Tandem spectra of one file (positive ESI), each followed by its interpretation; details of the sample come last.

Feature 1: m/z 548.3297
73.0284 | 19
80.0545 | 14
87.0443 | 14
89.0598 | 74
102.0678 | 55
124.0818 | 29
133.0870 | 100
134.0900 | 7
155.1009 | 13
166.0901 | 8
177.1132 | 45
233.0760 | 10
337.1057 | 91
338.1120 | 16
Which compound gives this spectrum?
Small ions: 89.0598 C4H9O2+, 87.0443 C4H7O2+, 73.0284 C3H5O2+. Possible markers: 89.0598 (polyethylene glycol unit). Eluted at 4.4 min.

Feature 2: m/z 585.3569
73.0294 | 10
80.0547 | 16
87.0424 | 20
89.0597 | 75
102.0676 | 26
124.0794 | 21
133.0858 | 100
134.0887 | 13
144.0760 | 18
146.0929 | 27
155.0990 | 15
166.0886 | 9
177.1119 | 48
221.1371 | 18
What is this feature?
Small ions: 89.0597 C4H9O2+, 87.0424 C4H7O2+, 73.0294 C3H5O2+. Possible markers: 89.0597 (polyethylene glycol unit). Eluted at 4.4 min.

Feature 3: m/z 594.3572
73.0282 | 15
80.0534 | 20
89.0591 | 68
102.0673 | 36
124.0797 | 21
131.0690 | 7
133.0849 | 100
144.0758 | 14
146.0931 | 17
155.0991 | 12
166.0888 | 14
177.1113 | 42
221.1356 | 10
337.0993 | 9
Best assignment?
Small ions: 89.0591 C4H9O2+, 73.0282 C3H5O2+. Possible markers: 89.0591 (polyethylene glycol unit). Eluted at 4.5 min.

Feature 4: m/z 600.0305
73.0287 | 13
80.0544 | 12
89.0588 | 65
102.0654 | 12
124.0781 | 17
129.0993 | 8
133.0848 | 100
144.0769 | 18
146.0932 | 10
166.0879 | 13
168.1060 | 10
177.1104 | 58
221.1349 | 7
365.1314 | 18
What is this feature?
Small ions: 89.0588 C4H9O2+, 73.0287 C3H5O2+. Possible markers: 89.0588 (polyethylene glycol unit). Eluted at 4.5 min.

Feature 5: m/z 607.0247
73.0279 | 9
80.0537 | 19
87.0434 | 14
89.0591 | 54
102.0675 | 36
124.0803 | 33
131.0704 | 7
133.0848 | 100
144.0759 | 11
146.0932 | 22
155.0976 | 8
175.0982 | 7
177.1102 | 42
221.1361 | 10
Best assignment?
Small ions: 89.0591 C4H9O2+, 87.0434 C4H7O2+, 73.0279 C3H5O2+. Possible markers: 89.0591 (polyethylene glycol unit). Eluted at 4.5 min.

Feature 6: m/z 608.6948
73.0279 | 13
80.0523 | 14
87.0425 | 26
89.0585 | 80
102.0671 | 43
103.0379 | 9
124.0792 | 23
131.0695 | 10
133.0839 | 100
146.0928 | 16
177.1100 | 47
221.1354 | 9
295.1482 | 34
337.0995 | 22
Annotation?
Small ions: 103.0379 C4H7O3+, 89.0585 C4H9O2+, 87.0425 C4H7O2+, 73.0279 C3H5O2+. Possible markers: 89.0585 (polyethylene glycol unit). Eluted at 4.5 min.

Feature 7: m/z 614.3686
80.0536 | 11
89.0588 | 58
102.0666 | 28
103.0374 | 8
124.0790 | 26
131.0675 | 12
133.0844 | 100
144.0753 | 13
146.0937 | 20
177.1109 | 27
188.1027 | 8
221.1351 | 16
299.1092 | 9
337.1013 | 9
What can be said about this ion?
Small ions: 144.0753 C5H10N3O2+, 103.0374 C4H7O3+, 89.0588 C4H9O2+. Possible markers: 89.0588 (polyethylene glycol unit). Eluted at 4.5 min.

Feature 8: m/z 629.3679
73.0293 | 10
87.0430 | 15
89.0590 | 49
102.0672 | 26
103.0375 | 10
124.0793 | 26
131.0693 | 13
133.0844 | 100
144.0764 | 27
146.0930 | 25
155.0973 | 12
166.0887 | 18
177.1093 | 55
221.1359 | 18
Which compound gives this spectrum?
Small ions: 103.0375 C4H7O3+, 89.0590 C4H9O2+, 87.0430 C4H7O2+, 73.0293 C3H5O2+. Possible markers: 89.0590 (polyethylene glycol unit). Eluted at 4.5 min.

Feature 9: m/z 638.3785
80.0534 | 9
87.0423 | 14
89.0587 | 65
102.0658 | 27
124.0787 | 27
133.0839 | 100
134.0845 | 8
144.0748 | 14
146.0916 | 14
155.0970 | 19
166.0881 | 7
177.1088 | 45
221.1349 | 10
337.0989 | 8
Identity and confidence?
Small ions: 89.0587 C4H9O2+. Possible markers: 89.0587 (polyethylene glycol unit). Eluted at 4.5 min.

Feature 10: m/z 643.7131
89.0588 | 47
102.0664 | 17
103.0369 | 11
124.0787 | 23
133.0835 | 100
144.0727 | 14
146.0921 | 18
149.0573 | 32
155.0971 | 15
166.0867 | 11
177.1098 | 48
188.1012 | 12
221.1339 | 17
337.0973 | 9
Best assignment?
Small ions: 89.0588 C4H9O2+. Possible markers: 89.0588 (polyethylene glycol unit). Eluted at 4.5 min.

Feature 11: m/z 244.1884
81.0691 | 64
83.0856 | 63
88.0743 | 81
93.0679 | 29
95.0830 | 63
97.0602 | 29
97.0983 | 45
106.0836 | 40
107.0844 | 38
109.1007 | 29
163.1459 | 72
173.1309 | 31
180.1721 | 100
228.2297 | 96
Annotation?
Ion formula probably C13H26NO3+. A better scan would help confirm this. Eluted at 4.6 min.

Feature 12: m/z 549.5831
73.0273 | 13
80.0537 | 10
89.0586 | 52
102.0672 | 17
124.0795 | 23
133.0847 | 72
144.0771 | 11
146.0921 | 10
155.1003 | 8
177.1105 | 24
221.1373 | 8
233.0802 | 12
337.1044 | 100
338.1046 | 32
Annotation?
Small ions: 89.0586 C4H9O2+, 73.0273 C3H5O2+. Possible markers: 89.0586 (polyethylene glycol unit). Eluted at 4.6 min.

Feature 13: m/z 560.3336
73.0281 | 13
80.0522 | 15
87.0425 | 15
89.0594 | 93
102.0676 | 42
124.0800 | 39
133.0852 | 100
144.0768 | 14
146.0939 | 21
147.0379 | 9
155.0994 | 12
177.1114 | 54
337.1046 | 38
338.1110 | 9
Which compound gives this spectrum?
Small ions: 89.0594 C4H9O2+, 87.0425 C4H7O2+, 73.0281 C3H5O2+. Possible markers: 89.0594 (polyethylene glycol unit). Eluted at 4.6 min.

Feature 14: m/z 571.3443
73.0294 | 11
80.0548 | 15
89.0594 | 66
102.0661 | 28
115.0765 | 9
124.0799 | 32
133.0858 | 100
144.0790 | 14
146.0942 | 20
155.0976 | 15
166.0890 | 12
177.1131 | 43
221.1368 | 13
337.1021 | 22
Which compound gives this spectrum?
Small ions: 89.0594 C4H9O2+, 73.0294 C3H5O2+. Possible markers: 89.0594 (polyethylene glycol unit). Eluted at 4.7 min.

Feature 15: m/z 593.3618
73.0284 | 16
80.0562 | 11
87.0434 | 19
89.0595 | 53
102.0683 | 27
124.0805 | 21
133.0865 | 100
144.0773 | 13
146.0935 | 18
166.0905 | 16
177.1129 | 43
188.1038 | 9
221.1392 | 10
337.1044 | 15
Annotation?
Small ions: 89.0595 C4H9O2+, 87.0434 C4H7O2+, 73.0284 C3H5O2+. Possible markers: 89.0595 (polyethylene glycol unit). Eluted at 4.7 min.

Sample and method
Instrument: maXis
This injection: method: C18 RP-UPLC maXis Impact positive mode; run type: blank
